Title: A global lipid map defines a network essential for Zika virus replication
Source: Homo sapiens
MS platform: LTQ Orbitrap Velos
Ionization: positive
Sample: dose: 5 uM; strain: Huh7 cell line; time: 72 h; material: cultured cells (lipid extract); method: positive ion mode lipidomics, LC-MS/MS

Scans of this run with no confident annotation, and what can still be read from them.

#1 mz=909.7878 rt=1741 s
599.607:13 603.641:6 605.660:11[C42H85O+] 625.622:59 626.409:2 627.628:100[C40H83O4+] 628.346:3 653.634:10 655.692:2
Identity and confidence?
Likely formula C57H106O6 ([M+Na]+, ion C57H106NaO6+). Likely class: Glycerolipids. A better scan would help confirm this.

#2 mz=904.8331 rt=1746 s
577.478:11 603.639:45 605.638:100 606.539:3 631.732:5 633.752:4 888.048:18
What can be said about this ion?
Ion formula probably C57H110NO6+. Much of the strong signal is not assigned to this ion.

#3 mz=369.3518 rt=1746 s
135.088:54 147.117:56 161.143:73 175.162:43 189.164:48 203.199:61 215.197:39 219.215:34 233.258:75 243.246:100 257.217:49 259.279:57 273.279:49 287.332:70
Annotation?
Ion formula C27H45+; adduct and structure open. A better scan would help confirm this. Much of the strong signal is not assigned to this ion.

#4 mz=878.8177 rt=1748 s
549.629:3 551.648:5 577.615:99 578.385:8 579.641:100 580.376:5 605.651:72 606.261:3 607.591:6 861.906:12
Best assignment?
Ion formula probably C55H108NO6+.

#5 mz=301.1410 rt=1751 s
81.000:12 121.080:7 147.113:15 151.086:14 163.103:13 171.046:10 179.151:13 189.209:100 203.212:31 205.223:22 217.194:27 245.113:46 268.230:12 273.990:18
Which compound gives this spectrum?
Ion formula probably C16H22NaO4+. A better scan would help confirm this. Much of the strong signal is not assigned to this ion.

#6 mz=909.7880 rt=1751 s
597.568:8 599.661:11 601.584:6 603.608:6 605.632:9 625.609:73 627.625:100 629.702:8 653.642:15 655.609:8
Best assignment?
Ion formula C57H106NaO6+; adduct and structure open. A better scan would help confirm this.

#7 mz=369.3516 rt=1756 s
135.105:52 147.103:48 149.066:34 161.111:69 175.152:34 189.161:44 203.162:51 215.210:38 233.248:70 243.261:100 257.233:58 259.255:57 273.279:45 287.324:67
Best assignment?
Ion formula C27H45+; adduct and structure open. A better scan would help confirm this. Much of the strong signal is not assigned to this ion.

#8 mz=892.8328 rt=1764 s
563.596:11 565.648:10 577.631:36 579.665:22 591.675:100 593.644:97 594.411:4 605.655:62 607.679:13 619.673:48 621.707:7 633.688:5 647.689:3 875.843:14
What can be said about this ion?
Ion formula probably C56H110NO6+. A better scan would help confirm this.

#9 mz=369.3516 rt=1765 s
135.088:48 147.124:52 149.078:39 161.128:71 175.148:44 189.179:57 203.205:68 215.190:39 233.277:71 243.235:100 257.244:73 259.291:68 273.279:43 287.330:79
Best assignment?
Ion formula probably C27H45+. A better scan would help confirm this. Much of the strong signal is not assigned to this ion.

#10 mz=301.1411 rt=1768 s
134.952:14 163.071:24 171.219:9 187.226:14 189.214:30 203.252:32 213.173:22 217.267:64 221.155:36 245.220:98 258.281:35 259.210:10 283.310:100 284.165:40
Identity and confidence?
Ion formula probably C16H22NaO4+. A better scan would help confirm this. Much of the strong signal is not assigned to this ion.

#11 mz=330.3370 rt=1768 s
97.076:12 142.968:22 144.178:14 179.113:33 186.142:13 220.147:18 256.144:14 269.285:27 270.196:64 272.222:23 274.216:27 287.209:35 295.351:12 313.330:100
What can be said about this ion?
Ion formula probably C20H44NO2+.

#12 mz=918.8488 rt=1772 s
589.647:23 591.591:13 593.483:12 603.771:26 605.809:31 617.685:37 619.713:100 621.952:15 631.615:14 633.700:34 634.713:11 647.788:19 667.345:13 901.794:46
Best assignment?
Ion formula probably C58H112NO6+.

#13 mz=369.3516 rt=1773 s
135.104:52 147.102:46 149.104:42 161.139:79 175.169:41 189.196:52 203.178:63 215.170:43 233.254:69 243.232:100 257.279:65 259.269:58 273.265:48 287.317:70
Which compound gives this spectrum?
Ion formula C27H45+; adduct and structure open. A better scan would help confirm this. Much of the strong signal is not assigned to this ion.

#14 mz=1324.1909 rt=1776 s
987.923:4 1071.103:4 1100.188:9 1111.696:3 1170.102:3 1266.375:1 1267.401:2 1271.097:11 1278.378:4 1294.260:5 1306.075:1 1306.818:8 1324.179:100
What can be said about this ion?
Ion formula C90H156NaO4+; adduct and structure open. Another ion of the same compound would help confirm this.

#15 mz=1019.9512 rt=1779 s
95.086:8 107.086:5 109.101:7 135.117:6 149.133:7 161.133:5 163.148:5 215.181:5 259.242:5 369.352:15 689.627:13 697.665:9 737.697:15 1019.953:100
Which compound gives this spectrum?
Low-mass fragments fit 163.148 C12H19+, 161.133 C12H17+, 149.133 C11H17+, 135.117 C10H15+, 109.101 C8H13+, 107.086 C8H11+, 95.086 C7H11+.

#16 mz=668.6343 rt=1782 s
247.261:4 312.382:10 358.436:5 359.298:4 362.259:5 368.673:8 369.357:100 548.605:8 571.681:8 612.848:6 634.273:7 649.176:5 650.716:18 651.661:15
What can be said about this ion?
Ion formula C45H82NO2+; adduct and structure open.

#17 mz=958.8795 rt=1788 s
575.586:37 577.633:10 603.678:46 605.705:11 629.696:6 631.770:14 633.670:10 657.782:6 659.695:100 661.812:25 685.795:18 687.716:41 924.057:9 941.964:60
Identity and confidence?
Ion formula probably C61H116NO6+.

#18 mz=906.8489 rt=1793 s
521.708:3 549.666:6 551.806:5 577.666:31[C41H85+] 579.730:8 605.646:100 606.330:4 607.644:66 633.644:26 635.724:12 655.534:2 661.693:5 889.856:13
Identity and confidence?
Ion formula probably C57H112NO6+.

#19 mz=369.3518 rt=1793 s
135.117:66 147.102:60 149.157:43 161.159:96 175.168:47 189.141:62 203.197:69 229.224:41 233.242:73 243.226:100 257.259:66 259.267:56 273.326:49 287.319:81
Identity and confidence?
Ion formula C27H45+; adduct and structure open. A better scan would help confirm this. Much of the strong signal is not assigned to this ion.

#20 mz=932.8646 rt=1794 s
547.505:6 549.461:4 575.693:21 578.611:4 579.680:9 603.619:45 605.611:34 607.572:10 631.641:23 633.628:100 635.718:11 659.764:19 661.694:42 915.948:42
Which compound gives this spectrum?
Ion formula probably C59H114NO6+.

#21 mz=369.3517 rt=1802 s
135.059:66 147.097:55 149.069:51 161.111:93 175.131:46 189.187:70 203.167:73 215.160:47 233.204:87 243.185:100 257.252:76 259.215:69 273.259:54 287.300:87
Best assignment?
Ion formula C27H45+; adduct and structure open. A better scan would help confirm this. Much of the strong signal is not assigned to this ion.

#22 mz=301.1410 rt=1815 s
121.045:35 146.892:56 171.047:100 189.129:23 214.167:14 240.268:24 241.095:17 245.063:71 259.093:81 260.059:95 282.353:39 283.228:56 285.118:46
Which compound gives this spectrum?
Ion formula probably C16H22NaO4+. A better scan would help confirm this.

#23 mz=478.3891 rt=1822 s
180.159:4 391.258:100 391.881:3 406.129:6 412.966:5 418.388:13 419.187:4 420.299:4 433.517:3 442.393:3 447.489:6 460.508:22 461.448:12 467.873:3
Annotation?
Ion formula probably C29H52NO4+. Much of the strong signal is not assigned to this ion.

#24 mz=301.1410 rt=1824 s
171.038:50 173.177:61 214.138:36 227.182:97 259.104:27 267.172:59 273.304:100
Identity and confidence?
Ion formula probably C16H22NaO4+. A better scan would help confirm this.

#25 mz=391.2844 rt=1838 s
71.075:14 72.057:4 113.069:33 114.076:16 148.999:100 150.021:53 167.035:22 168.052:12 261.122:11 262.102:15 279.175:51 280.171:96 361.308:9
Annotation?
Ion formula probably C24H39O4+. A better scan would help confirm this. Much of the strong signal is not assigned to this ion.

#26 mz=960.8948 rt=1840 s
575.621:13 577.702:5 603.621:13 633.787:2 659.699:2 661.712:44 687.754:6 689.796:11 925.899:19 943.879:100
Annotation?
Ion formula probably C61H118NO6+.

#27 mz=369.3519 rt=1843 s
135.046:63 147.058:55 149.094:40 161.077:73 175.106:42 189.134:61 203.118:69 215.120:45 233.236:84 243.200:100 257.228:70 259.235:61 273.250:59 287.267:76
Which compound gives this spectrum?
Ion formula C27H45+; adduct and structure open. A better scan would help confirm this. Much of the strong signal is not assigned to this ion.

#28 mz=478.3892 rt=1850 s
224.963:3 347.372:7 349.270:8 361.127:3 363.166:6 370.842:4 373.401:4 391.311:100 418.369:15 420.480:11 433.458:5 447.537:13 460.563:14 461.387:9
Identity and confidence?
Ion formula probably C29H52NO4+.

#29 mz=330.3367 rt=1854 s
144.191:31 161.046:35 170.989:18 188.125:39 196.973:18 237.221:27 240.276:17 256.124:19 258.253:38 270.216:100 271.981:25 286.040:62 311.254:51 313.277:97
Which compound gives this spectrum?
Ion formula probably C20H44NO2+. Much of the strong signal is not assigned to this ion.
